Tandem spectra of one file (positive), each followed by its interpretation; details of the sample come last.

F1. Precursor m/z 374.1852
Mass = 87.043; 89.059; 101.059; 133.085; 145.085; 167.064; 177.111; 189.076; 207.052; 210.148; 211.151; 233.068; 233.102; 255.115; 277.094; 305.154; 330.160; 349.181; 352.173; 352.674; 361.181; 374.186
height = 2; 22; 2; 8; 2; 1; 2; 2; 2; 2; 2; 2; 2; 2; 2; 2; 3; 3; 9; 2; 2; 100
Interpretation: By mass alone: 145.085 C7H13O3+, 133.085 C6H13O3+, 101.059 C5H9O2+, 89.059 C4H9O2+, 87.043 C4H7O2+. Often a marker: 133.085 (polyethylene glycol unit), 89.059 (polyethylene glycol unit); isomers are possible. No confident formula. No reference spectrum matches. Elutes at 4.5 min.

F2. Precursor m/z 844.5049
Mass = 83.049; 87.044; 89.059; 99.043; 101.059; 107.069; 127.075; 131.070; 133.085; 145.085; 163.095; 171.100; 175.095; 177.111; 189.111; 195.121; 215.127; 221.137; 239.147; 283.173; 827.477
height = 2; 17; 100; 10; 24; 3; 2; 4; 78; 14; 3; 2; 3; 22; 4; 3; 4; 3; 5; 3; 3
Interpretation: Tentative composition C36H78NO20+. Elutes at 4.5 min.

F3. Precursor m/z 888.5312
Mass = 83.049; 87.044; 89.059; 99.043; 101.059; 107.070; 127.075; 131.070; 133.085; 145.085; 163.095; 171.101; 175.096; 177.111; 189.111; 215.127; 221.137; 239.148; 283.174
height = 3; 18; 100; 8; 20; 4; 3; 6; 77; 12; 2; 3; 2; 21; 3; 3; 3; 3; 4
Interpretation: By mass alone: 145.085 C7H13O3+, 133.085 C6H13O3+, 101.059 C5H9O2+, 89.059 C4H9O2+, 87.044 C4H7O2+. Often a marker: 133.085 (polyethylene glycol unit), 89.059 (polyethylene glycol unit); isomers are possible. No confident formula. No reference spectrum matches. Elutes at 4.6 min.

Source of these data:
Source given for the study: environmental samples
Instrument: Q Exactive
Preparation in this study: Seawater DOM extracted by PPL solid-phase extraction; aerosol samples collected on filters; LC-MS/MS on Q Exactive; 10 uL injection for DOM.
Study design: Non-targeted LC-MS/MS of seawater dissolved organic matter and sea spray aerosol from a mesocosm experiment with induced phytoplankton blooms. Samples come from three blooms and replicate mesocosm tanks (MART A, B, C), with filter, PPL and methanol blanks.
Run details: time: time point B; bloom: 2; material: sea spray aerosol; setting: BEAST 2018 mesocosm experiment
Title: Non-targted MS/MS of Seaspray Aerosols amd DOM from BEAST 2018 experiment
Keywords: DOM, Seaspray, Aerosol
